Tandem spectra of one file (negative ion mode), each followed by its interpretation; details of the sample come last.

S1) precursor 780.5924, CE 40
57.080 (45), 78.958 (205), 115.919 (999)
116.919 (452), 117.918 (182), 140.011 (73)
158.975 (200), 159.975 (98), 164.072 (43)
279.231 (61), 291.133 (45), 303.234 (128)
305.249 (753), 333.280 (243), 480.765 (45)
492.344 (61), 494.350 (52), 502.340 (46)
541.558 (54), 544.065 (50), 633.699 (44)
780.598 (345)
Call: Composition C45H83NO7P-; not identified further. Some main peaks are unassigned, so the spectrum may be mixed. tR 13.7 min.

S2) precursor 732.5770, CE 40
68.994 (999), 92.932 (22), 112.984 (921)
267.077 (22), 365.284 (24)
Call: Tentative composition C42H79NNaO7-. Another ion of the same compound would help confirm this. Some main peaks are unassigned, so the spectrum may be mixed. tR 13.7 min.

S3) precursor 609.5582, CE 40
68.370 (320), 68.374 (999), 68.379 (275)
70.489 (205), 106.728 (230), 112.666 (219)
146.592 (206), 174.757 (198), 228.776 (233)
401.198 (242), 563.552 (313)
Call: Tentative composition C37H73N2O4-. Some main peaks are unassigned, so the spectrum may be mixed. tR 13.8 min.

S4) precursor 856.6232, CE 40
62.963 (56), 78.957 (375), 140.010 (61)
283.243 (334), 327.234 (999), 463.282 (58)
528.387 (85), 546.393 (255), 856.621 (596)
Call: Tentatively the lipid PE O-46:8 (C51H88NO7P, [M-H]-). tR 13.8 min.
Fragment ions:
  856.621 precursor
  463.282 C23H44O7P-
  283.243 C21H31-

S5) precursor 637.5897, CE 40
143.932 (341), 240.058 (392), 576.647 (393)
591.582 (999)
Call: Tentative composition C39H77N2O4-. tR 13.8 min.

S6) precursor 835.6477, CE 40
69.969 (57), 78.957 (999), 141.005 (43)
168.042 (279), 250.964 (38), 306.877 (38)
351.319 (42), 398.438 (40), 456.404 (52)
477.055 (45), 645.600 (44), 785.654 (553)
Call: Tentative composition C46H93ClN2O6P-. Some main peaks are unassigned, so the spectrum may be mixed. tR 13.9 min.

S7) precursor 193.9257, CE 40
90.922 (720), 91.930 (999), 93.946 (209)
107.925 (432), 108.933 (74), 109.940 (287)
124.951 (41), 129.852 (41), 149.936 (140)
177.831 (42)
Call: Likely inorganic or metal-containing ion. tR 13.9 min.

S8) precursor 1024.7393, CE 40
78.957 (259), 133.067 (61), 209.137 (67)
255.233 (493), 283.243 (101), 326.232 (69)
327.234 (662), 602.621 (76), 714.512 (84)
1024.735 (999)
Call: C61H103NO9P-; most likely C61H104NO9P as [M-H]-. No structure assigned. tR 13.9 min.
Fragment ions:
  1024.735 precursor
  714.512 C47H71O3P-•
  326.232 C18H32NO4-
  283.243 C21H31-
  255.233 C16H31O2-
Candidates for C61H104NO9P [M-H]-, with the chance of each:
  CCC=CCC=CCC=CCC=CCC=CCC=CCCC(=O)OC(COC(=O)CCCCCCCCCCCCCCC)COP(=O)(O)OCCNC(=O)CCCCCCCC=CCC=CCCCCC: 0.30
  CCC=CCC=CCC=CCC=CCC=CCC=CCCC(=O)OCC(COP(=O)(O)OCCNC(=O)CCCCCCCC=CCC=CCCCCC)OC(=O)CCCCCCCCCCCCCCC: 0.12
  CCCCCC=CCC=CCC=CCC=CCCCC(=O)NCCOP(=O)(O)OCC(COC(=O)CCCCCCCCCCCCCCC)OC(=O)CCCC=CCC=CCC=CCC=CCCCCC: 0.04
  none of these: 0.54

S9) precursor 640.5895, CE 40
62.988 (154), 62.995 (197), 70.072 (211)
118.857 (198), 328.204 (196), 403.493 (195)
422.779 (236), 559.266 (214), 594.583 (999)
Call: Composition C39H78NO5-; not identified further. tR 13.9 min.

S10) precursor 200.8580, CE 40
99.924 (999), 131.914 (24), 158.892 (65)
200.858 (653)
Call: Likely inorganic or metal-containing ion. tR 13.9 min.

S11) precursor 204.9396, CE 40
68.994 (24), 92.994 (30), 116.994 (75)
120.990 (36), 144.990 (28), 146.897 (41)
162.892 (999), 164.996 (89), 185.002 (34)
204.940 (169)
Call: Likely inorganic or metal-containing ion. tR 13.9 min.

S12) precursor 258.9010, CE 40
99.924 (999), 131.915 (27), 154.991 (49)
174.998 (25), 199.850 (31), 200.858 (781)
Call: Likely inorganic or metal-containing ion. tR 13.9 min.

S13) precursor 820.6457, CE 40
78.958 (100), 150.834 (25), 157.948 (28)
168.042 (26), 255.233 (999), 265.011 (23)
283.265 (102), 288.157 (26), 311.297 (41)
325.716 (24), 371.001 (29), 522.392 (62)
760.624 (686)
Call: Tentatively the lipid PC O-36:0 (C44H90NO7P, [M+HCOO]-). tR 13.9 min.
Fragment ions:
  522.392 C27H57NO6P-
  255.233 C16H31O2-

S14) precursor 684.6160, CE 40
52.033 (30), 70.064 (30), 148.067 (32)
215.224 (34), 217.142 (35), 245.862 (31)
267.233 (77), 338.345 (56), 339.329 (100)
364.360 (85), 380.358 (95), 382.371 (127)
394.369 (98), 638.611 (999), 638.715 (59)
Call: Composition C41H82NO6-; not identified further. This scan alone may not settle the call. tR 13.9 min.

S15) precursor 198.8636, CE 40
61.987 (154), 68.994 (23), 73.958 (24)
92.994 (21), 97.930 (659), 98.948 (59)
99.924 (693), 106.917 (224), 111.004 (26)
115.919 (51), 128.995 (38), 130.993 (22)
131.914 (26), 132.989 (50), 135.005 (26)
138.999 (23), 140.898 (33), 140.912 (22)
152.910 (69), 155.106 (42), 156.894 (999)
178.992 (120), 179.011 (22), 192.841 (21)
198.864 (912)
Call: Likely inorganic or metal-containing ion. tR 14.0 min.

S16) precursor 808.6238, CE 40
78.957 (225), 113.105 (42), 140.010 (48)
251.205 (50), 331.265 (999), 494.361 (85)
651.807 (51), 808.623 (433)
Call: C47H87NO7P-; most likely C47H88NO7P as [M-H]-. No structure assigned. Class: Glycerophospholipids. This scan alone may not settle the call. tR 14.0 min.
Fragment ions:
  808.623 precursor
  494.361 C25H53NO6P-
  331.265 C22H35O2-

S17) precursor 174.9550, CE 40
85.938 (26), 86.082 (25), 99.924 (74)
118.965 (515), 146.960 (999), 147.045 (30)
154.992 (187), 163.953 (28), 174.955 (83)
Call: Likely inorganic or metal-containing ion. tR 14.0 min.

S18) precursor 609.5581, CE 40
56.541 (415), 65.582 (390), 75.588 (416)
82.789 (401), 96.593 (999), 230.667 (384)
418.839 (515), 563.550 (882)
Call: Tentative composition C37H73N2O4-. This scan alone may not settle the call. Some main peaks are unassigned, so the spectrum may be mixed. tR 14.1 min.

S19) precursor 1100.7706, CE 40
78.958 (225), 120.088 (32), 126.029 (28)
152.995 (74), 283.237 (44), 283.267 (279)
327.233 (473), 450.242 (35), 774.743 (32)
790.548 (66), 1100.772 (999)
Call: Tentative composition C67H107NO9P-. tR 14.1 min.

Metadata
Organism: Mus musculus
MS platform: Thermo Q Exactive Plus Orbitrap
Sample: treatment: sham surgery (control); time: 2 weeks post-surgery; genotype: Fgf21 floxed control (wild type); material: heart; method: negative ion mode, reversed phase C18; sample source: Heart
Project: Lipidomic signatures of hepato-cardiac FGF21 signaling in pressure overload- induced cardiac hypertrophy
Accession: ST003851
